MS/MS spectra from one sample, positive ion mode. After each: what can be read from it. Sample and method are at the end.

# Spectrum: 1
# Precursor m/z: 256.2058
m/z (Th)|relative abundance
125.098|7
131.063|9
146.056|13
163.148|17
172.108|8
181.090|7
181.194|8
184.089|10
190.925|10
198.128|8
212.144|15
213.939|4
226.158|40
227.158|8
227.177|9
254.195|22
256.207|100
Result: Best ion formula, uncertain: C18H26N+. Retention 498 s.

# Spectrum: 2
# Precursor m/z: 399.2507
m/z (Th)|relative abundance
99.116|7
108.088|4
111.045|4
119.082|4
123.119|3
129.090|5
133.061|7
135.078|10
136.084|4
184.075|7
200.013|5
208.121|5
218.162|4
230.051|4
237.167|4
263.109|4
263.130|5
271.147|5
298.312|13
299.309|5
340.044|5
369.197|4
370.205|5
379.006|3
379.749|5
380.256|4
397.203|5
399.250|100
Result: Fragments with one fitting formula: 119.082 C4H11N2O2+, 111.045 C6H7O2+, 99.116 C7H15+. Retention 496 s.

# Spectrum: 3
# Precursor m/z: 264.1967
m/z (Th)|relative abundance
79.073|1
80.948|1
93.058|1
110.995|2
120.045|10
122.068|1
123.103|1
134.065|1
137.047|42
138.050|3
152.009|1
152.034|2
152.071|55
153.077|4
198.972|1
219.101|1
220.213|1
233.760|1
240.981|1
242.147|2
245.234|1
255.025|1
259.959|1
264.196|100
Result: Best ion formula, uncertain: C16H26NO2+. May be an in-source fragment. Retention 503 s.
Peak assignments: m/z 120.045 C7H6NO+ (loss of C9H20O); m/z 137.047 C7H7NO2+•; m/z 152.071 C8H10NO2+ (loss of C8H16); m/z 264.196 C16H26NO2+ (precursor)

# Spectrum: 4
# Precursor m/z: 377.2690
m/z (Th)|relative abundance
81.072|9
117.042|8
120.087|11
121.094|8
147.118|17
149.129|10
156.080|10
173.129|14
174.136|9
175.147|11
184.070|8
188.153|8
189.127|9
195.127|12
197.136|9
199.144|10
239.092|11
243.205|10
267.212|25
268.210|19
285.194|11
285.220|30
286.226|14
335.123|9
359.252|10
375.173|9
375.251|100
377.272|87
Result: Best ion formula, uncertain: C23H37O4+. Retention 495 s.

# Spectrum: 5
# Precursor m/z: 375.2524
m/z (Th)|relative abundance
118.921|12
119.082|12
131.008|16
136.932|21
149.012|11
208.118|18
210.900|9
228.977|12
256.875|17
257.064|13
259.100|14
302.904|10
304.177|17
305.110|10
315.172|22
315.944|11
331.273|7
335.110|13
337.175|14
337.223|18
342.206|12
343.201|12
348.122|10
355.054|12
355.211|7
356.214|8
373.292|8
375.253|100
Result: Best ion formula, uncertain: C21H36NaO4+. This ion alone may not settle the call. Much of the strong signal is not assigned to this ion. Retention 502 s.

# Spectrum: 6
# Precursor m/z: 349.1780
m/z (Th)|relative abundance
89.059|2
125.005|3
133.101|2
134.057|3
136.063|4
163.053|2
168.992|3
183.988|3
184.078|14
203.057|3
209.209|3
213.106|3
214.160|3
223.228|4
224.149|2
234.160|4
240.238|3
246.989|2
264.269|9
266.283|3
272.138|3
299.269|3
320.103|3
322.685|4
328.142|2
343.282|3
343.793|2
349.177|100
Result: Fragments with one fitting formula: 133.101 C10H13+, 89.059 C4H9O2+. Commonly read as 89.059 (polyethylene glycol unit), though other structures fit. Retention 501 s.

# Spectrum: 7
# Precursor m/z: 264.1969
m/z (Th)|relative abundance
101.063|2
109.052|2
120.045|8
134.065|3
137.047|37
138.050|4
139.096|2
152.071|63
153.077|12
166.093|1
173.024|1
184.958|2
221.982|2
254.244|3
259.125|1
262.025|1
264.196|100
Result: Best ion formula, uncertain: C16H26NO2+. May be an in-source fragment. Retention 502 s.
Peak assignments: m/z 120.045 C7H6NO+ (loss of C9H20O); m/z 137.047 C7H7NO2+•; m/z 152.071 C8H10NO2+ (loss of C8H16); m/z 264.196 C16H26NO2+ (precursor)

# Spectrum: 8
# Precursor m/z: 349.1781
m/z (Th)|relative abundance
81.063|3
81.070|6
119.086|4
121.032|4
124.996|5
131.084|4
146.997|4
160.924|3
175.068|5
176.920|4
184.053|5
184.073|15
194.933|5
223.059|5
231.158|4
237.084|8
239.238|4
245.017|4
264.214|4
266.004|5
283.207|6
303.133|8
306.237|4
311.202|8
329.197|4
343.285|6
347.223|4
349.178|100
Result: Fragments with one fitting formula: 119.086 C9H11+, 81.070 C6H9+. Retention 503 s.

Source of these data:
Sample origin: Mus musculus
Acquired on: Bruker impact HD (Q-TOF)
Preparation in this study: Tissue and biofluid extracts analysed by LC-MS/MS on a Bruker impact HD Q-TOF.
Sample metadata: time: embryonic day 17.5; material: fetal intestine; treatment: poly(I:C) (maternal immune stimulation)
Dataset: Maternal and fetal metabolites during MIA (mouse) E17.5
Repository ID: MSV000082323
